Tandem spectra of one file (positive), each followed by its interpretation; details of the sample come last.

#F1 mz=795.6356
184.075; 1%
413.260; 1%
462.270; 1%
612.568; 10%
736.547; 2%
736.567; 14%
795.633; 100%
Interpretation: Ion formula C44H89N2NaO6P+; adduct and structure open. A better scan would help confirm this. Observed at 7.5 min.

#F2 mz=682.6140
297.245; 13% <C21H31N+•>
367.333; 14% <C27H43+>
369.353; 100% <C27H45+>
385.341; 14%
553.339; 7%
608.402; 11%
609.394; 14%
665.439; 26%
665.490; 19%
682.615; 26% <C45H80NO3+ (precursor)>
Interpretation: Likely the lipid CE 18:2;O (C45H76O3, [M+NH4]+). Observed at 9.9 min.

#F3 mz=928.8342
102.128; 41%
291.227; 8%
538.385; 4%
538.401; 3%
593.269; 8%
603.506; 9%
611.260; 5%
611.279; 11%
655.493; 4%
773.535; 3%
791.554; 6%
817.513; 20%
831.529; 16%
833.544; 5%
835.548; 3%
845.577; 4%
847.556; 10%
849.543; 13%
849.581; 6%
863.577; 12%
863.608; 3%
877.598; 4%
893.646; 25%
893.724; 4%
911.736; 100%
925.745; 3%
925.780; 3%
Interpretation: Best ion formula, uncertain: C59H110NO6+. Observed at 10.0 min.

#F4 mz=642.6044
341.304; 24% <C21H41O3+>
607.567; 100% <C39H75O4+ loss of H2O + NH3>
625.576; 3%
642.602; 11% <C39H80NO5+ (precursor)>
Interpretation: Best ion formula, uncertain: C39H80NO5+. Observed at 8.9 min.

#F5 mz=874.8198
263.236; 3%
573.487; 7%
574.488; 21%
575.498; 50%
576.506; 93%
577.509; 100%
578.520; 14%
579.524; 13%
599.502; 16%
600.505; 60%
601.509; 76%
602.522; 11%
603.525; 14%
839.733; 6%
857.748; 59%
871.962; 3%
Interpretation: Best ion formula, uncertain: C56H108NO5+. Another ion of the same compound would help confirm this. Observed at 10.3 min.

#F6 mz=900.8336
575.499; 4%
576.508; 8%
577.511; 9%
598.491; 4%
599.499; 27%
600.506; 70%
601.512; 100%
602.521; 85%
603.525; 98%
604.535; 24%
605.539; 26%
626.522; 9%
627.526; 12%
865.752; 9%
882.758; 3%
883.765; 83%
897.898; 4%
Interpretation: Best ion formula, uncertain: C58H110NO5+. Another ion of the same compound would help confirm this. Observed at 10.3 min.

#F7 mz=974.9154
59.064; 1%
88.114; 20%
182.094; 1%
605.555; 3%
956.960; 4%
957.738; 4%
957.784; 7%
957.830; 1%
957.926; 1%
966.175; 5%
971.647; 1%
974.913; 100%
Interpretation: Best ion formula, uncertain: C62H120NO6+. A better scan would help confirm this. Observed at 10.9 min.

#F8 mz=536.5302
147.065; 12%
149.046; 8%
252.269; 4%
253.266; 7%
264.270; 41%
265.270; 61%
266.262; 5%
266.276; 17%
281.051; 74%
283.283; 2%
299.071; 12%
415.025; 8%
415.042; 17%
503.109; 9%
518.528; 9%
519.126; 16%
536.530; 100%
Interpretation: Best ion formula, uncertain: C35H68NO2+. The selected precursor is its M+2 isotope peak. Observed at 7.2 min.

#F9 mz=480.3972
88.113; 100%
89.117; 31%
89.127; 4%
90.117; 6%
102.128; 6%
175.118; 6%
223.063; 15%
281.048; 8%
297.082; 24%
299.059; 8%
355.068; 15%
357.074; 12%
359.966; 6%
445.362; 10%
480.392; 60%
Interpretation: Small ions: 102.128 C6H16N+, 88.113 C5H14N+. Formula: undetermined. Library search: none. Observed at 8.8 min.

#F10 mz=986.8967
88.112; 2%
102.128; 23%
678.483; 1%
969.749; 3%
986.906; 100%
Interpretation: Best ion formula, uncertain: C63H118NO6+. The selected precursor is its M+2 isotope peak. Observed at 10.7 min.

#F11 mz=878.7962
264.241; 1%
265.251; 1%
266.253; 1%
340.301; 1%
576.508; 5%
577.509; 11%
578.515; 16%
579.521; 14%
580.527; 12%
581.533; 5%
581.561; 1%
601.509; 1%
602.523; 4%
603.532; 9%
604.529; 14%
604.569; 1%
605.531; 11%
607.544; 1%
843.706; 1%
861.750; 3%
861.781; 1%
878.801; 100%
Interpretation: Best ion formula, uncertain: C55H106NO6+. The selected precursor is its M+2 isotope peak. Observed at 10.5 min.

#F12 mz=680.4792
439.204; 4%
495.266; 22% <C30H40O4P+ loss of C12H27N>
551.279; 3%
551.327; 15% <C34H48O4P+ loss of C8H19N>
607.371; 12%
607.396; 18%
663.453; 100% <C42H64O4P+ loss of NH3>
680.487; 11% <C42H67NO4P+ (precursor)>
Interpretation: Likely Tris(2,4-di-tert-butylphenyl)phosphate, CC(C)(C)c1ccc(OP(=O)(Oc2ccc(C(C)(C)C)cc2C(C)(C)C)Oc2ccc(C(C)(C)C)cc2C(C)(C)C)c(C(C)(C)C)c1 or a close isomer (C42H63O4P, [M+NH4]+). Observed at 10.9 min.
Ranked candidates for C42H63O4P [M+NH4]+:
- Tris(2,4-di-tert-butylphenyl)phosphate, CC(C)(C)c1ccc(OP(=O)(Oc2ccc(C(C)(C)C)cc2C(C)(C)C)Oc2ccc(C(C)(C)C)cc2C(C)(C)C)c(C(C)(C)C)c1: 0.36
- tris(3,5-ditert-butylphenyl) phosphate, CC(C)(C)c1cc(OP(=O)(Oc2cc(C(C)(C)C)cc(C(C)(C)C)c2)Oc2cc(C(C)(C)C)cc(C(C)(C)C)c2)cc(C(C)(C)C)c1: 0.04
- none of these: 0.60

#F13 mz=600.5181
177.114; 11%
209.078; 2%
327.252; 10% <C19H35O4+>
355.296; 22%
383.316; 29% <C23H43O4+>
411.345; 8% <C25H47O4+ loss of C10H23NO2>
411.371; 3%
415.237; 3%
439.366; 27%
439.396; 7%
495.428; 15%
565.521; 19%
600.518; 100% <C35H70NO6+ (precursor)>
Interpretation: Best ion formula, uncertain: C35H70NO6+. Likely class: Glycerolipids. Observed at 7.9 min.

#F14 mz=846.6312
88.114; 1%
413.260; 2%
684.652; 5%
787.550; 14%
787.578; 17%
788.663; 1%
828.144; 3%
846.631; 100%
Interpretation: Best ion formula, uncertain: C48H90NNaO7P+. A better scan would help confirm this. Observed at 7.9 min.

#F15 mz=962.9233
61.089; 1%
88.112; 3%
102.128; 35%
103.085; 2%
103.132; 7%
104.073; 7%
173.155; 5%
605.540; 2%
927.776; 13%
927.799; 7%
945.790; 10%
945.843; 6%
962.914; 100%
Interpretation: Small ions: 102.128 C6H16N+, 88.112 C5H14N+. Formula: undetermined. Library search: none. Observed at 10.7 min.

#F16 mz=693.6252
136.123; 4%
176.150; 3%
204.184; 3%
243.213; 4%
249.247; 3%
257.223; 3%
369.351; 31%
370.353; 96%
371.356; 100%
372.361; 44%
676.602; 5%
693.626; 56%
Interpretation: Ranked ion formulas (unconfirmed): C46H81N2O2+ (74% of fragment height). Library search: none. Observed at 10.7 min.

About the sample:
Run type: pooled QC
Study: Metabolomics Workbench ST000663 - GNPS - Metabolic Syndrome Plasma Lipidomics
Tags: Metabolomics Workbench, ST000663, MS analysis
